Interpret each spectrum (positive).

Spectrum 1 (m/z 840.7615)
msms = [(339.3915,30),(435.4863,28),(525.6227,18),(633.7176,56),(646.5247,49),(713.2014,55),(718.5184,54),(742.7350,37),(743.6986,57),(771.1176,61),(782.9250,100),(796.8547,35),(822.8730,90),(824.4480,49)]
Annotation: Best ion formula, uncertain: C51H102NO7+. A better scan would help confirm this. Elutes at 66.6 min.

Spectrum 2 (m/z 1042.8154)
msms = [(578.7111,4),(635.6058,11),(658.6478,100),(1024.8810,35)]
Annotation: Best ion formula, uncertain: C63H113NO8P+. Confidence 0.55. Elutes at 66.6 min.
Peak assignments: m/z 658.6478 C44H84NO2+

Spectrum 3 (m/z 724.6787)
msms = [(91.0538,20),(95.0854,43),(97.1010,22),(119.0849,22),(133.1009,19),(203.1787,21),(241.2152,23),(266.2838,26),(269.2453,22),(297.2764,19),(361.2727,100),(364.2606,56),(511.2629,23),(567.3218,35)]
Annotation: Best ion formula, uncertain: C45H90NO5+. Confidence 0.53. Elutes at 66.2 min.
Peak assignments: m/z 361.2727 C23H37O3+; m/z 266.2838 C18H36N+; m/z 241.2152 C15H29O2+; m/z 203.1787 C15H23+; m/z 133.1009 C10H13+; m/z 119.0849 C9H11+; m/z 97.1010 C7H13+; m/z 95.0854 C7H11+; m/z 91.0538 C7H7+

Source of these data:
Species: Mus musculus
Acquired on: LTQ Orbitrap Velos
Method: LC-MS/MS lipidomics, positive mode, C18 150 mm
Extract: MPLEx chloroform/methanol, lipid phase
Treatment: West Nile virus E218A mutant
Material: brain cortex
Time: 4 days
Strain: C57BL/6J
Data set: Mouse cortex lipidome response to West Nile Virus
Tags: omics, lipidomics, WNV
